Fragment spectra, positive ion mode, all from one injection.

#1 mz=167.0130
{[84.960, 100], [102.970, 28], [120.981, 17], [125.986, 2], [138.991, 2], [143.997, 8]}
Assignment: Reads as inorganic or metal-containing ion. Estimated probability 0.80. Eluted at 0.7 min.

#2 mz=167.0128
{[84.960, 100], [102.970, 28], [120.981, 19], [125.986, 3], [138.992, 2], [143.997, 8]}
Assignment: Reads as inorganic or metal-containing ion. Estimated probability 0.80. Eluted at 0.5 min.

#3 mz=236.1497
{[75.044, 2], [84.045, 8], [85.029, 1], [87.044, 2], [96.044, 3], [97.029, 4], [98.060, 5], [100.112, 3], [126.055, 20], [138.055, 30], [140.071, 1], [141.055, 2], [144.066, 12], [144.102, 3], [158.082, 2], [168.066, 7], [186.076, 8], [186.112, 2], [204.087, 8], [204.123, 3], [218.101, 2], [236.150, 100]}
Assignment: Ion formula probably C10H22NO5+. The call may need more than this one scan. Estimated probability 0.56. Eluted at 0.7 min.
Possible structures for C10H21NO5 [M+H]+ (probability): 26% 2-[2-(2-hydroxyethoxy)ethoxy]ethyl 4-aminobutanoate, NCCCC(=O)OCCOCCOCCO | 74% none of these
Assigned peaks: 75.044 = C3H7O2+ | 84.045 = C4H6NO+ | 85.029 = C4H5O2+ | 87.044 = C4H7O2+ | 96.044 = C5H6NO+ | 97.029 = C5H5O2+ | 98.060 = C5H8NO+ | 100.112 = C6H14N+ | 126.055 = C6H8NO2+ | 138.055 = C7H8NO2+ | 140.071 = C7H10NO2+ | 141.055 = C7H9O3+ | 144.102 = C7H14NO2+ | 158.082 = C7H12NO3+ | 186.112 = C9H16NO3+ | 204.123 = C9H18NO4+ | 236.150 = C10H22NO5+ precursor

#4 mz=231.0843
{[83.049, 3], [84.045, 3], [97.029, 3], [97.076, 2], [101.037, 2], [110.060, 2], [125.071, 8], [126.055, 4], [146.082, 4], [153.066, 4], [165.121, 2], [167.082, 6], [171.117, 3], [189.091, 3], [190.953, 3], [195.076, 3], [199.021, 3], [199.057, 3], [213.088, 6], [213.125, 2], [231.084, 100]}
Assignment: Ion formula probably C8H16NaO6+. This scan alone may not settle the call. Eluted at 0.8 min.

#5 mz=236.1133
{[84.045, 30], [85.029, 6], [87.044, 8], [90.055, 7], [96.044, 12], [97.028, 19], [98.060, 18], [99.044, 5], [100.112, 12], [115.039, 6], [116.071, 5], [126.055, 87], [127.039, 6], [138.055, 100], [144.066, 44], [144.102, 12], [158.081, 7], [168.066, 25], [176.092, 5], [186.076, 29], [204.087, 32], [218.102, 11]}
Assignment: Likely Methyl 2-acetamido-2-deoxy-glucopyranoside, COC1OC(CO)C(O)C(O)C1NC(C)=O or a close isomer (C9H17NO6, [M+H]+). Estimated probability 0.77. Eluted at 0.7 min.
Assigned peaks: 84.045 = C4H6NO+ | 85.029 = C4H5O2+ | 87.044 = C4H7O2+ | 90.055 = C3H8NO2+ | 96.044 = C5H6NO+ | 97.028 = C5H5O2+ | 98.060 = C5H8NO+ | 99.044 = C5H7O2+ | 100.112 = C6H14N+ | 115.039 = C5H7O3+ | 116.071 = C5H10NO2+ | 126.055 = C6H8NO2+ | 127.039 = C6H7O3+ | 138.055 = C7H8NO2+ | 144.066 = C6H10NO3+ | 144.102 = C7H14NO2+ | 158.081 = C7H12NO3+ | 168.066 = C8H10NO3+ | 176.092 = C7H14NO4+ | 186.076 = C8H12NO4+ | 204.087 = C8H14NO5+ | 218.102 = C9H16NO5+

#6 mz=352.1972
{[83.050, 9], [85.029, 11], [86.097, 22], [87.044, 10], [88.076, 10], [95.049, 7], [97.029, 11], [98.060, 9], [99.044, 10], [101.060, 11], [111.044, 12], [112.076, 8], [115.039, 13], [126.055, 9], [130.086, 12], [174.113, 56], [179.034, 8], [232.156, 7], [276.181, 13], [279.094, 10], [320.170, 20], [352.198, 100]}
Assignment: Likely formula C15H29NO8 ([M+H]+, ion C15H30NO8+). This scan alone may not settle the call. Estimated probability 0.85. Eluted at 0.7 min.
Assigned peaks: 83.050 = C5H7O+ | 85.029 = C4H5O2+ | 86.097 = C5H12N+ | 87.044 = C4H7O2+ | 88.076 = C4H10NO+ | 95.049 = C6H7O+ | 97.029 = C5H5O2+ | 98.060 = C5H8NO+ | 99.044 = C5H7O2+ | 101.060 = C5H9O2+ | 111.044 = C6H7O2+ | 112.076 = C6H10NO+ | 115.039 = C5H7O3+ | 126.055 = C6H8NO2+ | 130.086 = C6H12NO2+ | 174.113 = C8H16NO3+ | 179.034 = C9H7O4+ | 276.181 = C13H26NO5+ | 320.170 = C14H26NO7+ | 352.198 = C15H30NO8+ precursor

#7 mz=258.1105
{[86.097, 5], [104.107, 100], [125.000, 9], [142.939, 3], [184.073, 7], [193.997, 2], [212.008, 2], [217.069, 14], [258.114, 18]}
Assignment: Ranked ion formulas (unconfirmed): C8H21NO6P+ 0.50. Assuming C8H21NO6P+: peaks explained: 184.073 C5H15NO4P+, 125.000 C2H6O4P+, 104.107 C5H14NO+, 86.097 C5H12N+. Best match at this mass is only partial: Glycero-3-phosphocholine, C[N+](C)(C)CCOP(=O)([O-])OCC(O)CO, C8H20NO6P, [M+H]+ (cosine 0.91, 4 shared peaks). Eluted at 0.8 min.

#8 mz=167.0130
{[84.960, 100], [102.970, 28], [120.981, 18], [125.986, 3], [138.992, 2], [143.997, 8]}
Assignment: Reads as inorganic or metal-containing ion. Estimated probability 0.80. Eluted at 0.6 min.

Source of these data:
Source given for the study: environmental samples
Acquired on: Q Exactive
Preparation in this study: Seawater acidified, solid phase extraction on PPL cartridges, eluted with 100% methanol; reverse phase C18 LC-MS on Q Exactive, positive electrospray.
Extract: solid phase extraction (PPL), methanol
Method: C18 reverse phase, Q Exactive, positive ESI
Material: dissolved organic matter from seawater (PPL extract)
Dataset: Lab ETNP 2017 and 2018
Repository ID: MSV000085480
